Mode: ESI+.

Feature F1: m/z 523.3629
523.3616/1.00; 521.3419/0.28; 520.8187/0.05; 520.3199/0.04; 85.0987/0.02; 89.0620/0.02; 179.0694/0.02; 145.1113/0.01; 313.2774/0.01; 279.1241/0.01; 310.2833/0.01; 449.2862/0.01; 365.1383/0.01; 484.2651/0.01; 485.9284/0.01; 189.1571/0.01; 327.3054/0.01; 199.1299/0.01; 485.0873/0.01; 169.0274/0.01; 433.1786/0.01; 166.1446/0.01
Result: Tentative composition C30H51O7+. This scan alone may not settle the call. It comes off at 462 s.

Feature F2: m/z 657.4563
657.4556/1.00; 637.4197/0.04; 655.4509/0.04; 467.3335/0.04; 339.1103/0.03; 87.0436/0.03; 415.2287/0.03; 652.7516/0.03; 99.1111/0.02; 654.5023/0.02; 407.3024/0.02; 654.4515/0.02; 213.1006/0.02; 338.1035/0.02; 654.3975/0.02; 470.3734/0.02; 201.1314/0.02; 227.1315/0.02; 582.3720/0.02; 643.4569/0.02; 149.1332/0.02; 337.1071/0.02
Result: Tentative composition C34H66NaO10+. This ion alone may not settle the call. It comes off at 456 s.

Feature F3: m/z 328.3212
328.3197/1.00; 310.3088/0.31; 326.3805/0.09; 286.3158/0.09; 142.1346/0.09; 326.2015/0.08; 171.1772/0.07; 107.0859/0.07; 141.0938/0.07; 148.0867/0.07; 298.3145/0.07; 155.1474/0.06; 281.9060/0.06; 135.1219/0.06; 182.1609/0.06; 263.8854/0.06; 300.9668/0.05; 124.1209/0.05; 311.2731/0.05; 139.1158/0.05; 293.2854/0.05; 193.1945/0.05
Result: The ion is C20H42NO2+. It comes off at 465 s.

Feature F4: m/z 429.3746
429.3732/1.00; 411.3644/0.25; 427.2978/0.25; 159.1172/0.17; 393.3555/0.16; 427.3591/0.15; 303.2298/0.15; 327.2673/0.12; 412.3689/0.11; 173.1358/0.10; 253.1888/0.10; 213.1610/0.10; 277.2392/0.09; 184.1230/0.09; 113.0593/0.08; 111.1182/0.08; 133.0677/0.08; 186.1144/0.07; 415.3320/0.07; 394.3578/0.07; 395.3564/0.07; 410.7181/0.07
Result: The ion is C29H49O2+. This scan alone may not settle the call. It comes off at 451 s.

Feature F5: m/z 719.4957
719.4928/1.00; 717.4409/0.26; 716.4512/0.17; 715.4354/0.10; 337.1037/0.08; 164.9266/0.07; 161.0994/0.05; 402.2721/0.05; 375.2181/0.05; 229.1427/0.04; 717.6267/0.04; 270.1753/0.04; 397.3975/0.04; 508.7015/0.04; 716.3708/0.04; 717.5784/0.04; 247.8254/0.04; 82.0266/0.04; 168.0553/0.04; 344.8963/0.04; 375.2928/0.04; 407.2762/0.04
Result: Tentative composition C36H72NaO12+. This ion alone may not settle the call. It comes off at 446 s.

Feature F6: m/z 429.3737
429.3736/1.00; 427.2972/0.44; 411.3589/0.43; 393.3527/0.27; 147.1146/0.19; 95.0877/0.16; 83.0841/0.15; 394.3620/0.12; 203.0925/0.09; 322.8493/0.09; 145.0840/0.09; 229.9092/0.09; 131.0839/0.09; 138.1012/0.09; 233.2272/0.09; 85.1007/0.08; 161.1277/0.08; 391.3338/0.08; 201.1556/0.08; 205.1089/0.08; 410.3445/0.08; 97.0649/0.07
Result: Tentative composition C29H49O2+. It comes off at 445 s.

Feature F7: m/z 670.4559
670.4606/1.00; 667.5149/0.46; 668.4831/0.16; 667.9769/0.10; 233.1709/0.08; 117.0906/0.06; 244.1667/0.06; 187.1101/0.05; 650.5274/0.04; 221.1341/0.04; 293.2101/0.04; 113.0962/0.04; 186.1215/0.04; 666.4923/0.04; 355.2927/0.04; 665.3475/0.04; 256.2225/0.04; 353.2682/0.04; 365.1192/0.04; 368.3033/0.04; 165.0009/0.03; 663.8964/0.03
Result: By mass alone: 113.0962 C7H13O+. It comes off at 467 s.

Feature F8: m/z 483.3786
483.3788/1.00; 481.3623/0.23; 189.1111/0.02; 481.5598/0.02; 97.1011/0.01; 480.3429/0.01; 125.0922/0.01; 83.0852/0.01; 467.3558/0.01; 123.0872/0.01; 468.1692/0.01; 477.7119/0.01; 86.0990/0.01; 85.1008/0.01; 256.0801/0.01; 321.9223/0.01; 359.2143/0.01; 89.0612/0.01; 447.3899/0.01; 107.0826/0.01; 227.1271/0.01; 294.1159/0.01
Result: Tentative composition C30H52NaO3+. This scan alone may not settle the call. It comes off at 462 s.

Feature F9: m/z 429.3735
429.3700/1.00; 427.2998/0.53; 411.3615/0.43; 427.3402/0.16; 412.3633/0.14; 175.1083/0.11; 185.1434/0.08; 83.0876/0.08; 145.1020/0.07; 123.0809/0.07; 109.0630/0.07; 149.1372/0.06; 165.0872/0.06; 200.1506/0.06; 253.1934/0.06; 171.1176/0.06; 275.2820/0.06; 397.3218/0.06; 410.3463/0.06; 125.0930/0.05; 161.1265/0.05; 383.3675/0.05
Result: Tentative composition C29H49O2+. It comes off at 444 s.

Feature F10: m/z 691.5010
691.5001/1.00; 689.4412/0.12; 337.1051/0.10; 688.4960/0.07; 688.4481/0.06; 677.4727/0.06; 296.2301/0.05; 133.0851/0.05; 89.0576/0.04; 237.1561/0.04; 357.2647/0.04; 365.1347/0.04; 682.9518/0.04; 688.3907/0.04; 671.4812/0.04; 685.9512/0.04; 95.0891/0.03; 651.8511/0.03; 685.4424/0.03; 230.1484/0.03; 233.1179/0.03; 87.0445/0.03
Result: By mass alone: 87.0445 C4H7O2+. It comes off at 448 s.

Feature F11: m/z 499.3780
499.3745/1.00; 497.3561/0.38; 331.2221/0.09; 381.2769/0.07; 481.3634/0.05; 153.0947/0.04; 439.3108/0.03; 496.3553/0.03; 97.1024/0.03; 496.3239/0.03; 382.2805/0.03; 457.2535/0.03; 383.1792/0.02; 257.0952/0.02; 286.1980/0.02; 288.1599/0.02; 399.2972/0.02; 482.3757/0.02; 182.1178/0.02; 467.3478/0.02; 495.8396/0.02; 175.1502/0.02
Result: The ion is C32H51O4+. This scan alone may not settle the call. It comes off at 444 s.

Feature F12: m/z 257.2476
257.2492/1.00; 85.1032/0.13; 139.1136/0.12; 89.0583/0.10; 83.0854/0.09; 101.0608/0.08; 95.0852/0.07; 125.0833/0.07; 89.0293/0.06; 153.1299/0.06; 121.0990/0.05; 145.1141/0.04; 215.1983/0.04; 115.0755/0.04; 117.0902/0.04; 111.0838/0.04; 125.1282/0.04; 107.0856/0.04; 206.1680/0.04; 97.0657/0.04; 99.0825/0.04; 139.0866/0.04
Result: By mass alone: 115.0755 C6H11O2+, 83.0854 C6H11+. It comes off at 451 s.

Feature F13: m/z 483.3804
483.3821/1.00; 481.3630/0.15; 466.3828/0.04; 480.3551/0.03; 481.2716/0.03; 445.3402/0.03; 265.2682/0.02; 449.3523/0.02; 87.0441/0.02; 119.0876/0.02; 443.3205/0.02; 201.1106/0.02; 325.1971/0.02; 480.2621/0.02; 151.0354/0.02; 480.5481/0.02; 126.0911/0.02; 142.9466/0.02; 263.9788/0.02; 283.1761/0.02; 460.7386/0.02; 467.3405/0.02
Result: Tentative composition C32H51O3+. This scan alone may not settle the call. It comes off at 445 s.

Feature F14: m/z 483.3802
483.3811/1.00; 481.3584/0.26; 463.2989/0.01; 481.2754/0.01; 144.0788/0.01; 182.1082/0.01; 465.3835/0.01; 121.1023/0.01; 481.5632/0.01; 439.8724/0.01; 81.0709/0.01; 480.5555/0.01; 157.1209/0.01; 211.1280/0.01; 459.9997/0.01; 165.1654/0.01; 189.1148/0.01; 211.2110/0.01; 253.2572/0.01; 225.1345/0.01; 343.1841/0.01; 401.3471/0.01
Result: Tentative composition C30H52NaO3+. This scan alone may not settle the call. It comes off at 460 s.

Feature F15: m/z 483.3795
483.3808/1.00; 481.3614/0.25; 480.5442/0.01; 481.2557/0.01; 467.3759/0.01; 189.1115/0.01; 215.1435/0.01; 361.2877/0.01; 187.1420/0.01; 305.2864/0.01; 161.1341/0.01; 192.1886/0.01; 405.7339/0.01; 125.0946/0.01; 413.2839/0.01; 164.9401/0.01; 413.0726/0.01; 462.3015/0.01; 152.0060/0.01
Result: Tentative composition C30H52NaO3+. This scan alone may not settle the call. It comes off at 461 s.

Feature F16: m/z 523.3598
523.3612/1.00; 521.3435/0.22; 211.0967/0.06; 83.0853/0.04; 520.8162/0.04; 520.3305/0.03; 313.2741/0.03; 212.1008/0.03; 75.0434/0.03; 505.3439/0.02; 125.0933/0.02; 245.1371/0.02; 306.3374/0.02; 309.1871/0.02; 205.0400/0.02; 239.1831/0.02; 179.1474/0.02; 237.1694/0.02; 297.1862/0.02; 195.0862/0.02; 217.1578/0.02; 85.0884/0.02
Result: Tentative composition C28H52NaO7+. It comes off at 459 s.

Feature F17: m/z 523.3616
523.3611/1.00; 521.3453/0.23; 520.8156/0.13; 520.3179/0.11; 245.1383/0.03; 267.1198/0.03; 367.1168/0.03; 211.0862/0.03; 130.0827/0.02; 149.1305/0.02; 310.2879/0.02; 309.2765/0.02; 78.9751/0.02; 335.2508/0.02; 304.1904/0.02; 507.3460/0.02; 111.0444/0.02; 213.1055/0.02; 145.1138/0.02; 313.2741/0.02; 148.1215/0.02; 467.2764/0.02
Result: Tentative composition C30H51O7+. This scan alone may not settle the call. It comes off at 461 s.

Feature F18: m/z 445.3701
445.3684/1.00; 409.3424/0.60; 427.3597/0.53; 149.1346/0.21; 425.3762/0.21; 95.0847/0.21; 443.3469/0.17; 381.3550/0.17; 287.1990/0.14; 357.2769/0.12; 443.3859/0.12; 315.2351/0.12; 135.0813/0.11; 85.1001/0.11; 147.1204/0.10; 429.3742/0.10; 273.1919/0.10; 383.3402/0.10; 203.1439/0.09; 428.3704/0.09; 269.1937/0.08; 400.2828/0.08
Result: Tentative composition C29H49O3+. This scan alone may not settle the call. It comes off at 463 s.

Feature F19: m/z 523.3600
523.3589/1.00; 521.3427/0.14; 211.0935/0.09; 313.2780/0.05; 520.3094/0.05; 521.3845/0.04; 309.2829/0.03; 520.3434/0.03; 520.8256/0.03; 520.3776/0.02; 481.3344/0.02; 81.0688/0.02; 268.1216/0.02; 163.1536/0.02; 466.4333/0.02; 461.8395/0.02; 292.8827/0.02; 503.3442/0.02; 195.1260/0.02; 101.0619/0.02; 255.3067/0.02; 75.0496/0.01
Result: Tentative composition C28H52NaO7+. It comes off at 458 s.

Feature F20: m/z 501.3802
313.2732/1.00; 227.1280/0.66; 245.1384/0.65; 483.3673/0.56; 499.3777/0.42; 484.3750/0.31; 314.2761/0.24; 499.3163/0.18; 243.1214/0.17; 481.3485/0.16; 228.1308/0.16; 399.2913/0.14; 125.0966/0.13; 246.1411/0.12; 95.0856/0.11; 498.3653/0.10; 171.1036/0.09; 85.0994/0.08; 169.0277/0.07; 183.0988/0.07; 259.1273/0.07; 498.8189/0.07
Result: Tentative composition C28H53O7+. It comes off at 461 s.
Peak assignments: 483.3673 C28H51O6+ (loss of H2O); 313.2732 C19H37O3+; 245.1384 C12H21O5+; 243.1214 C12H19O5+; 227.1280 C12H19O4+; 125.0966 C8H13O+; 95.0856 C7H11+

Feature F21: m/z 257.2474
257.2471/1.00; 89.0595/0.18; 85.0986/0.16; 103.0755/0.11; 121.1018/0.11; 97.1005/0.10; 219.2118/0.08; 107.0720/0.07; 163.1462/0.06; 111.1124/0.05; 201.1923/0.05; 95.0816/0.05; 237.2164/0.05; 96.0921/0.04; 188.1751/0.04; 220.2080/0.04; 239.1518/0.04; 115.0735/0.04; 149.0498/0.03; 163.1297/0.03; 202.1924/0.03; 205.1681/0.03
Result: The ion is C16H33O2+. It comes off at 453 s.

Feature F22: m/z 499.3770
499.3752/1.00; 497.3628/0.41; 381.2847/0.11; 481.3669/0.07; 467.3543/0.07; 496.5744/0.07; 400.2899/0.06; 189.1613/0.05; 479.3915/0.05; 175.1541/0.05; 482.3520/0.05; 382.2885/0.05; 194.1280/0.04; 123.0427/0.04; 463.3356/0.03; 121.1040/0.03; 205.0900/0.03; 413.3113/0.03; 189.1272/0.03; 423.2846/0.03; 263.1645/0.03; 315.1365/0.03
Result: Tentative composition C30H52NaO4+. This scan alone may not settle the call. It comes off at 447 s.

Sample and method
Source: Homo sapiens
Acquired on: maXis
Sample: material: feces
Study: Danone fermentation study
